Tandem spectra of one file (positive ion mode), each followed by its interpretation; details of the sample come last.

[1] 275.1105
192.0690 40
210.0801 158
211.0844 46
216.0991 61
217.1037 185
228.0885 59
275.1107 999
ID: Best ion formula, uncertain: C10H20NaO7+. This scan alone may not settle the call. Observed at 57 s.

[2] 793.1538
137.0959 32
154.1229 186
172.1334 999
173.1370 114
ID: By mass alone: 172.1334 C9H18NO2+, 154.1229 C9H16NO+. No formula scored well. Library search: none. Observed at 60 s.

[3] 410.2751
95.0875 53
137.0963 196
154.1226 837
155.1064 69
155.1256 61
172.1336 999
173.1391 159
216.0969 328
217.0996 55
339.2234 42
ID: By mass alone: 172.1336 C9H18NO2+, 154.1226 C9H16NO+, 137.0963 C9H13O+. No formula scored well. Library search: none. Observed at 61 s.

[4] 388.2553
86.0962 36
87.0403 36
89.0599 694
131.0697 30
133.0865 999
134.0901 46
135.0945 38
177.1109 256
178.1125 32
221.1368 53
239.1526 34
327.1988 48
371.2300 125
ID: Main product ions: 133.0865 C6H13O3+, 89.0599 C4H9O2+. Likely Octaethylene glycol, OCCOCCOCCOCCOCCOCCOCCOCCO (C16H34O9, [M+NH4]+). Class: Organooxygen compounds. Estimated probability 0.89. Observed at 167 s.
Chance of each structure for C16H34O9 [M+NH4]+: Octaethylene glycol, OCCOCCOCCOCCOCCOCCOCCOCCO (0.89); something else (0.11)

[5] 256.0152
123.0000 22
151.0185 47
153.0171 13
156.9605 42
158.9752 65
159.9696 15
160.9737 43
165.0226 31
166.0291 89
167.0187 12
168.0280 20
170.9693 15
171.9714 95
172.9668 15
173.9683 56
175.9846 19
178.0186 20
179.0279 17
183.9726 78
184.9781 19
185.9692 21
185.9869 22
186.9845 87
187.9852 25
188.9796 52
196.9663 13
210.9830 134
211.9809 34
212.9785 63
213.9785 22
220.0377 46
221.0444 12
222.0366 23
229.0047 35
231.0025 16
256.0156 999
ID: Precursor loses HCN to 229.0047, HCl to 220.0377. Peaks explained: 229.0047 C8H7Cl2N4+, 171.9714 C7H4Cl2N+, 165.0226 C8H6ClN2+. C9H7Cl2N5, seen as [M+H]+; assigned to lamotrigine, Nc1nnc(-c2cccc(Cl)c2Cl)c(N)n1. Observed at 173 s.

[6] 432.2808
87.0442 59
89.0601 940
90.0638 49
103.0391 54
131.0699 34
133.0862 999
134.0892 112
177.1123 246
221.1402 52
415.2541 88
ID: Likely Nonaethylene glycol, OCCOCCOCCOCCOCCOCCOCCOCCOCCO (C18H38O10, [M+NH4]+). Class: Organooxygen compounds. Estimated probability 0.87. Observed at 178 s.
Chance of each structure for C18H38O10 [M+NH4]+: Nonaethylene glycol, OCCOCCOCCOCCOCCOCCOCCOCCOCCO (0.87); something else (0.13)

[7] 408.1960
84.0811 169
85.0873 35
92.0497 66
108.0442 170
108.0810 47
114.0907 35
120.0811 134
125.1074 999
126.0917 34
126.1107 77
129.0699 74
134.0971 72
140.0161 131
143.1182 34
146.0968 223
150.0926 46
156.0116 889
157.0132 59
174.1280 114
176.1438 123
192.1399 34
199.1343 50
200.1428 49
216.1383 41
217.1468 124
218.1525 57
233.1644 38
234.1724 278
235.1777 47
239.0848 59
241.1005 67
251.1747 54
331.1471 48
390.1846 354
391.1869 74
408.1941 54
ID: Precursor loses H2O to 390.1846. Peaks explained: 390.1846 C20H28N3O3S+, 156.0116 C6H6NO2S+, 125.1074 C7H13N2+. Tentatively CC(C)(O)CN(CC(O)C(N)Cc1ccccc1)S(=O)(=O)c1ccc(N)cc1 (C20H29N3O4S, [M+H]+). Class: Benzene and substituted derivatives. Estimated probability 0.54. Observed at 209 s.
Chance of each structure for C20H29N3O4S [M+H]+: CC(C)(O)CN(CC(O)C(N)Cc1ccccc1)S(=O)(=O)c1ccc(N)cc1 (0.54); something else (0.46)

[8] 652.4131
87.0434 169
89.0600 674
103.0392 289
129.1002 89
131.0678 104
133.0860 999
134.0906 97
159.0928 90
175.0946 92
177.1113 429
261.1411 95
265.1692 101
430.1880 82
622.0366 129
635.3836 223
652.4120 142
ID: Tentatively HO-PEG14-OH, OCCOCCOCCOCCOCCOCCOCCOCCOCCOCCOCCOCCOCCOCCO (C28H58O15, [M+NH4]+). This scan alone may not settle the call. Estimated probability 0.62. Observed at 209 s.
Chance of each structure for C28H58O15 [M+NH4]+: HO-PEG14-OH, OCCOCCOCCOCCOCCOCCOCCOCCOCCOCCOCCOCCOCCOCCO (0.62); something else (0.38)

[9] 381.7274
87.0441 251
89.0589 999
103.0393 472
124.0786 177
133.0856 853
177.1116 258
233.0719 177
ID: By mass alone: 103.0393 C4H7O3+, 87.0441 C4H7O2+. No formula scored well. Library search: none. Observed at 217 s.

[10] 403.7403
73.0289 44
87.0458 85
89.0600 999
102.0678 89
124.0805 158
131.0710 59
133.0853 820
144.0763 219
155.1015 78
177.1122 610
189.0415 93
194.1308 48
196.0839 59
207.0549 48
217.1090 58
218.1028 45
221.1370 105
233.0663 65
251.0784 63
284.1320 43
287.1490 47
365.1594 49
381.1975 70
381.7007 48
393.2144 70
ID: By mass alone: 144.0763 C5H10N3O2+, 131.0710 C6H11O3+, 89.0600 C4H9O2+. No formula scored well. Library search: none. Observed at 220 s.

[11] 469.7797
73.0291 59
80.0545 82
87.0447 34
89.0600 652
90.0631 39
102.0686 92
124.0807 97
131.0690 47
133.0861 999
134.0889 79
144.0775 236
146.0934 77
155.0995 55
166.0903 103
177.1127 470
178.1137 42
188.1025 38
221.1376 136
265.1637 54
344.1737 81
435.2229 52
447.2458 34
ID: By mass alone: 133.0861 C6H13O3+, 89.0600 C4H9O2+, 73.0291 C3H5O2+. No formula scored well. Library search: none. Observed at 229 s.

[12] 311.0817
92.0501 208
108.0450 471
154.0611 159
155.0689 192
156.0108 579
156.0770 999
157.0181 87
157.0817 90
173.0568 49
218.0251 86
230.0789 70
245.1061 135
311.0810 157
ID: Fragments: 156.0770 C6H10N3O2+, 156.0108 C6H6NO2S+, 108.0450 C6H6NO+, 92.0501 C6H6N+. Likely Sulfadimethoxine, COc1cc(NS(=O)(=O)c2ccc(N)cc2)nc(OC)n1 (C12H14N4O4S, [M+H]+). Estimated probability 0.79. Observed at 231 s.
Chance of each structure for C12H14N4O4S [M+H]+: Sulfadimethoxine, COc1cc(NS(=O)(=O)c2ccc(N)cc2)nc(OC)n1 (0.79); sulphamoprine, COc1cc(OC)nc(NS(=O)(=O)c2ccc(N)cc2)n1 (0.09); Sulfadoxine, COc1ncnc(NS(=O)(=O)c2ccc(N)cc2)c1OC (0.05); something else (0.07)

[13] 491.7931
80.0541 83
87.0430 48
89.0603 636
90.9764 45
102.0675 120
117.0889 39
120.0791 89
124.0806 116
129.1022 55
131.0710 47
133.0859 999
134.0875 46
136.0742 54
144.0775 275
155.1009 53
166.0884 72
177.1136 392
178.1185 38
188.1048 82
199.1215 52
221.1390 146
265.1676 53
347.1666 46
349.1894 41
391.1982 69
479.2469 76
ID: By mass alone: 133.0859 C6H13O3+, 129.1022 C6H13N2O+, 89.0603 C4H9O2+. No formula scored well. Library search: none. Observed at 233 s.

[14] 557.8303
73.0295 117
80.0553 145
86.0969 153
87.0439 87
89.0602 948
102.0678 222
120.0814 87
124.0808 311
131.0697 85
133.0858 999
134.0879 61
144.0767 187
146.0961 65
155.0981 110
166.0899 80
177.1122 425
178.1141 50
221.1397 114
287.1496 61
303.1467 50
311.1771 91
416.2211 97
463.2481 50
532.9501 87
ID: By mass alone: 144.0767 C5H10N3O2+, 133.0858 C6H13O3+, 89.0602 C4H9O2+. No formula scored well. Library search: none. Observed at 242 s.

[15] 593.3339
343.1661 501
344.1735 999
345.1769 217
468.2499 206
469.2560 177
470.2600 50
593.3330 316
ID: Fragment formulas: 468.2499 C26H34N3O5+, 343.1661 C19H23N2O4+. Ion C33H45N4O6+, likely [M+H]+ of C33H44N4O6; structure open. Class: Tetrapyrroles and derivatives. Estimated probability 0.74. Observed at 245 s.
Chance of each structure for C33H44N4O6 [M+H]+: CCC1=C(C)C(Cc2[nH]c(C=C3N=C(CC4NC(=O)C(C)C4CC)C(C)=C3CCC(=O)O)c(CCC(=O)O)c2C)NC1=O (in silico) (0.16); something else (0.84)

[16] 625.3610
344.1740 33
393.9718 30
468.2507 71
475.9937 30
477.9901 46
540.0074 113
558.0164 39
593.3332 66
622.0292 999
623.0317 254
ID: The ion is C34H49N4O7+. This scan alone may not settle the call. Much of the strong signal is not assigned to this ion. Observed at 247 s.

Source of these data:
Organism or sample type: Homo sapiens
Mass spectrometer: maXis
Preparation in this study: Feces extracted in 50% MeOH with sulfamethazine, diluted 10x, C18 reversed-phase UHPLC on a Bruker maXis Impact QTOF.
Run details: method: C18 RP-UHPLC, Bruker maXis Impact; treatment: with buffer; clinical group: HIV infection with opioid and methamphetamine addiction; material: feces; extract: 50% methanol
Project: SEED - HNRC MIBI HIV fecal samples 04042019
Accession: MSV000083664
